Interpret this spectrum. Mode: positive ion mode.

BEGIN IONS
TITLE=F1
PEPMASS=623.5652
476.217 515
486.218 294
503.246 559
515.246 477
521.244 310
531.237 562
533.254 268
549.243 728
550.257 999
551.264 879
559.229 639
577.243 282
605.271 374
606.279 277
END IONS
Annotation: Best ion formula, uncertain: C39H75O5+. This scan alone may not settle the call. RT 507 s.

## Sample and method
Organism: Cyanobacteria
Mass spectrometer: maXis
Preparation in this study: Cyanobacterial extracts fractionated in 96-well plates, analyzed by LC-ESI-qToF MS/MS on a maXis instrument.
Method: LC-ESI-qToF MS/MS, maXis
Dataset: Cyanobacteria
